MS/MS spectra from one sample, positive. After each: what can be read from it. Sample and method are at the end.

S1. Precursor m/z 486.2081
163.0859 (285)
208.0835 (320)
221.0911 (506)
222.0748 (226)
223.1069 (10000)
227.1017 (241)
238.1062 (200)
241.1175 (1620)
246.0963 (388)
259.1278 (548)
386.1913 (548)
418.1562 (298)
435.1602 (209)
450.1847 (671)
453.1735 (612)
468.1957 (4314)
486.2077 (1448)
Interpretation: Best ion formula, uncertain: C21H32N3O10+. (p = 0.59). Eluted at 1.0 min.
Fragment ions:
- 486.2077 = C21H32N3O10+ precursor
- 468.1957 = C21H30N3O9+
- 450.1847 = C21H28N3O8+
- 386.1913 = C17H28N3O7+
- 259.1278 = C11H19N2O5+
- 241.1175 = C11H17N2O4+
- 223.1069 = C11H15N2O3+
- 221.0911 = C11H13N2O3+

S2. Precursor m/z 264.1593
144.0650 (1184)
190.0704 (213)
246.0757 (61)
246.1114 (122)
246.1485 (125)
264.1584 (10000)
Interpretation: C15H22NO3+; most likely C15H21NO3 as [M+H]+. No structure assigned. (p = 0.71). Eluted at 1.1 min.
Fragment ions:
- 264.1584 = C15H22NO3+ precursor
- 246.1485 = C15H20NO2+
- 144.0650 = C6H10NO3+

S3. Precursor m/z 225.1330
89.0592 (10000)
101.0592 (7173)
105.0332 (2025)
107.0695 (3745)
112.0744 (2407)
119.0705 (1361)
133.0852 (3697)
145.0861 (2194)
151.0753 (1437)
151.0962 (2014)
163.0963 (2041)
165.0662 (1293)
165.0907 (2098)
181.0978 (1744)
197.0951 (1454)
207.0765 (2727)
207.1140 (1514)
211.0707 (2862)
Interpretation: Small ions: 133.0852 C6H13O3+, 107.0695 C4H11O3+, 89.0592 C4H9O2+. Eluted at 1.2 min.

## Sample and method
Source given for the study: environmental samples
Acquired on: LTQ Orbitrap Elite
Material: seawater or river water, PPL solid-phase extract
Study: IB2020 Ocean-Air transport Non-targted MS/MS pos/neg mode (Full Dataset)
